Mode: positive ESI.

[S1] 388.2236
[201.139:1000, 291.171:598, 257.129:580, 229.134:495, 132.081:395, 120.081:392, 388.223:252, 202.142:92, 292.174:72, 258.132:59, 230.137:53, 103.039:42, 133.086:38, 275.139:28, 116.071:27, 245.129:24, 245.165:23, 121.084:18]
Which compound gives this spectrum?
Ion C21H30N3O4+, likely [M+H]+ of C21H29N3O4; structure open. Class: Carboxylic acids and derivatives. Estimated probability 0.87. It comes off at 3.3 min.
Peak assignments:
103.039: C4H7O3+
120.081: C8H10N+
132.081: C9H10N+
201.139: C13H17N2+
229.134: C14H17N2O+
257.129: C15H17N2O2+
291.171: C16H23N2O3+ (C5H7NO lost)
388.223: C21H30N3O4+ precursor

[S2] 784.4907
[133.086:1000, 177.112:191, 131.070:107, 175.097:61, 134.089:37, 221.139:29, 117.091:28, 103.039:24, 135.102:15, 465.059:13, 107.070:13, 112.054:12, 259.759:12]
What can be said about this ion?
[M+NH4]+ of C34H70O18; best candidate, uncertain: HO-PEG17-OH, OCCOCCOCCOCCOCCOCCOCCOCCOCCOCCOCCOCCOCCOCCOCCOCCOCCO. Class: Organooxygen compounds. Estimated probability 0.57. It comes off at 3.4 min.
Peak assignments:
131.070: C6H11O3+
133.086: C6H13O3+
175.097: C8H15O4+
177.112: C8H17O4+
Structure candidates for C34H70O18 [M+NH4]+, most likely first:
HO-PEG17-OH, OCCOCCOCCOCCOCCOCCOCCOCCOCCOCCOCCOCCOCCOCCOCCOCCOCCO (57%)
none of these (43%)

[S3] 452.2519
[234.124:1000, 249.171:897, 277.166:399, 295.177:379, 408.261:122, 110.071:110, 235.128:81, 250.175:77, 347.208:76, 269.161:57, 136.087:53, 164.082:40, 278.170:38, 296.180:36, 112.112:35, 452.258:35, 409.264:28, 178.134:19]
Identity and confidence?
Ion formula probably C21H34N5O6+. Estimated probability 0.60. It comes off at 2.8 min.
Peak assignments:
110.071: C5H8N3+
136.087: C7H10N3+
164.082: C8H10N3O+
234.124: C12H16N3O2+
249.171: C13H21N4O+
269.161: C12H21N4O3+
277.166: C14H21N4O2+
295.177: C14H23N4O3+
347.208: C18H27N4O3+
408.261: C20H34N5O4+ (CO2 lost)

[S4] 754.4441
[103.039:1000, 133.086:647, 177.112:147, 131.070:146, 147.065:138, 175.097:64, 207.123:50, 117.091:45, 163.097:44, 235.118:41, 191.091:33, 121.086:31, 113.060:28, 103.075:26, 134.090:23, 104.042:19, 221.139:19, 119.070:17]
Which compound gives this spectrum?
Ion C32H68NO18+, likely [M+NH4]+ of C32H64O18; structure open. Estimated probability 0.87. It comes off at 3.3 min.
Peak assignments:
103.039: C4H7O3+
117.091: C6H13O2+
131.070: C6H11O3+
133.086: C6H13O3+
147.065: C6H11O4+
163.097: C7H15O4+
175.097: C8H15O4+
177.112: C8H17O4+
207.123: C9H19O5+
235.118: C10H19O6+

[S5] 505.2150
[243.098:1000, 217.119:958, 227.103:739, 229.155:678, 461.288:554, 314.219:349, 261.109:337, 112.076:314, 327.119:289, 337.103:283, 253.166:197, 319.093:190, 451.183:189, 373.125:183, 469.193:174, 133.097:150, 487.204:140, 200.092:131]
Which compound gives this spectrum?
Ion formula probably C20H33N4O11+. Estimated probability 0.67. It comes off at 3.0 min.
Peak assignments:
112.076: C6H10NO+
133.097: C5H13N2O2+
200.092: C9H14NO4+
217.119: C9H17N2O4+
227.103: C10H15N2O4+
229.155: C11H21N2O3+
243.098: C10H15N2O5+
253.166: C12H21N4O2+
261.109: C10H17N2O6+
327.119: C14H19N2O7+
373.125: C15H21N2O9+
451.183: C20H27N4O8+ (3 H2O lost)
469.193: C20H29N4O9+ (2 H2O lost)
487.204: C20H31N4O10+ (H2O lost)

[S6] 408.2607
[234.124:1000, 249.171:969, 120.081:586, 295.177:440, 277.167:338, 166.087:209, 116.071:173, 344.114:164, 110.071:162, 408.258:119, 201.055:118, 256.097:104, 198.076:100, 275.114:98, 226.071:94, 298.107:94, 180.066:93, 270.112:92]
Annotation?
Ion C20H34N5O4+, likely [M+H]+ of C20H33N5O4; structure open. This scan alone may not settle the call. Estimated probability 0.80. It comes off at 2.8 min.
Peak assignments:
110.071: C5H8N3+
116.071: C5H10NO2+
120.081: C8H10N+
166.087: C9H12NO2+
180.066: C9H10NO3+
198.076: C9H12NO4+
201.055: C12H9O3+
234.124: C12H16N3O2+
249.171: C13H21N4O+
277.167: C14H21N4O2+
295.177: C14H23N4O3+
408.258: C20H34N5O4+ precursor

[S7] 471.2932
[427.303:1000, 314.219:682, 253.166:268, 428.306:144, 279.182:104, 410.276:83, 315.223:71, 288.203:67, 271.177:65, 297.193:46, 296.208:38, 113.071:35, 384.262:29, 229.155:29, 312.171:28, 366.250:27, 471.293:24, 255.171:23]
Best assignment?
Mass differences fit CO2 to 427.303. It comes off at 2.8 min.

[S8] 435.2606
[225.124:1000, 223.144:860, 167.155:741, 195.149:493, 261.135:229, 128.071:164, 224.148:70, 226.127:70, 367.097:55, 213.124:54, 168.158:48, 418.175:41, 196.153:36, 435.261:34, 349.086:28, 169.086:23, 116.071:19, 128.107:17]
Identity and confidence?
Ion C22H35N4O5+, likely [M+H]+ of C22H34N4O5; structure open. Estimated probability 0.81. It comes off at 3.0 min.
Peak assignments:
128.071: C6H10NO2+
167.155: C10H19N2+
195.149: C11H19N2O+
213.124: C10H17N2O3+
223.144: C12H19N2O2+
225.124: C11H17N2O3+
261.135: C13H17N4O2+
435.261: C22H35N4O5+ precursor

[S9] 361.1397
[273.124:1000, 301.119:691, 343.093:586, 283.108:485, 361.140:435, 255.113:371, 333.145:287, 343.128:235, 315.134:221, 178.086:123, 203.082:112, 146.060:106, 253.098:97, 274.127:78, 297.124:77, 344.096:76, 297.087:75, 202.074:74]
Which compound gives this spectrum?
Ion C18H21N2O6+, likely [M+H]+ of C18H20N2O6; structure open. Estimated probability 0.85. It comes off at 3.5 min.
Peak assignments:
146.060: C9H8NO+
178.086: C10H12NO2+
203.082: C11H11N2O2+
253.098: C15H13N2O2+
255.113: C15H15N2O2+
273.124: C15H17N2O3+ (C3H4O3 lost)
283.108: C16H15N2O3+ (C2H6O3 lost)
297.087: C16H13N2O4+ (C2H8O2 lost)
297.124: C17H17N2O3+ (CH2O2 + H2O lost)
301.119: C16H17N2O4+ (C2H4O2 lost)
315.134: C17H19N2O4+ (CH2O2 lost)
333.145: C17H21N2O5+ (CO lost)
343.128: C18H19N2O5+ (H2O lost)
361.140: C18H21N2O6+ precursor

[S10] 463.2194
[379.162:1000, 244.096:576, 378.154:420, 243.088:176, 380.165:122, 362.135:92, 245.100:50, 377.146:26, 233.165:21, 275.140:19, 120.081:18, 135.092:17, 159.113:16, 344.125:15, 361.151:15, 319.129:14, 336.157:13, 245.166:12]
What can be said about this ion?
Tentative formulas, best first: C22H31N4O7+ 0.13. It comes off at 3.4 min.

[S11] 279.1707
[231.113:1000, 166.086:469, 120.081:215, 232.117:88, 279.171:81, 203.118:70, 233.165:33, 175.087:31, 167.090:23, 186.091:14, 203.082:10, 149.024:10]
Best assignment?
[M+H]+ of C15H22N2O3; a weak lead is H-Leu-Phe-OH, CC(C)CC(N)C(=O)NC(Cc1ccccc1)C(=O)O or something close to it. Class: Carboxylic acids and derivatives. Estimated probability 0.60. It comes off at 3.2 min.
Peak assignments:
120.081: C8H10N+
166.086: C9H12NO2+
203.118: C12H15N2O+ (C3H8O2 lost)
231.113: C13H15N2O2+ (C2H8O lost)
279.171: C15H23N2O3+ precursor

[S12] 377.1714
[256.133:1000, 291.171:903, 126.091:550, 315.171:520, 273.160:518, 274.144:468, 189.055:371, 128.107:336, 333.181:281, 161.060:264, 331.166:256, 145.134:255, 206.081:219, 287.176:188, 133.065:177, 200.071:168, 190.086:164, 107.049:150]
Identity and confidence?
Ion C19H25N2O6+, likely [M+H]+ of C19H24N2O6; structure open. This scan alone may not settle the call. Estimated probability 0.74. It comes off at 3.3 min.
Peak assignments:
107.049: C7H7O+
126.091: C7H12NO+
128.107: C7H14NO+
133.065: C9H9O+
145.134: C7H17N2O+
161.060: C10H9O2+
189.055: C11H9O3+
190.086: C11H12NO2+
200.071: C12H10NO2+
206.081: C11H12NO3+
256.133: C16H18NO2+
273.160: C16H21N2O2+
274.144: C16H20NO3+
287.176: C17H23N2O2+ (C2H2O4 lost)
291.171: C16H23N2O3+ (C3H2O3 lost)
315.171: C18H23N2O3+ (CH2O3 lost)
331.166: C18H23N2O4+ (CH2O2 lost)
333.181: C18H25N2O4+ (CO2 lost)

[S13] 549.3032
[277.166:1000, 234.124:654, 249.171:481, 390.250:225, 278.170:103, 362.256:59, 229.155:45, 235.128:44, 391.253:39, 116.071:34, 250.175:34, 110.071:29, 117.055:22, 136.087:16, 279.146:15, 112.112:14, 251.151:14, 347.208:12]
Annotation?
Ion formula probably C26H41N6O7+. This scan alone may not settle the call. Estimated probability 0.72. It comes off at 3.2 min.
Peak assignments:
229.155: C11H21N2O3+
234.124: C12H16N3O2+
249.171: C13H21N4O+
277.166: C14H21N4O2+
362.256: C19H32N5O2+

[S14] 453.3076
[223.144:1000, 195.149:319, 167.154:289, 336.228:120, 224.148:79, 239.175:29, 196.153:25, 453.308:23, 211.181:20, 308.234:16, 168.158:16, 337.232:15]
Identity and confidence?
Ion C23H41N4O5+, likely [M+H]+ of C23H40N4O5; structure open. Estimated probability 0.73. It comes off at 3.3 min.
Peak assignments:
167.154: C10H19N2+
195.149: C11H19N2O+
223.144: C12H19N2O2+
336.228: C18H30N3O3+
453.308: C23H41N4O5+ precursor

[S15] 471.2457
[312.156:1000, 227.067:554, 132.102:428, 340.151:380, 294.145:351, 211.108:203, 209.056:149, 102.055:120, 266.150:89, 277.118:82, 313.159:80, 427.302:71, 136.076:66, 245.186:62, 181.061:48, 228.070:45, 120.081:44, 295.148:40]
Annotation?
Ion formula probably C21H35N4O8+. Estimated probability 0.58. It comes off at 3.3 min.
Peak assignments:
102.055: C4H8NO2+
120.081: C8H10N+
132.102: C6H14NO2+
136.076: C8H10NO+
181.061: C8H9N2O3+
209.056: C9H9N2O4+
211.108: C10H15N2O3+
227.067: C9H11N2O5+
245.186: C12H25N2O3+
266.150: C13H20N3O3+
277.118: C14H17N2O4+
294.145: C14H20N3O4+
312.156: C14H22N3O5+
340.151: C15H22N3O6+

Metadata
Organism: Pseudomonas sp. GV082
Acquired on: Q Exactive
Study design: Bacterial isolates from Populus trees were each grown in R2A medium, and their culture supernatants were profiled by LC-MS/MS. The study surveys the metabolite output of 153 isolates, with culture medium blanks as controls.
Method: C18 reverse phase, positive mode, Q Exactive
Extract: methanol-water (1:1)
Medium: R2A
Material: culture supernatant
Strain: Pseudomonas sp. GV082
Title: Populus trees 153 microbial isolates
Tags: Populus tree, Plant-microbiome
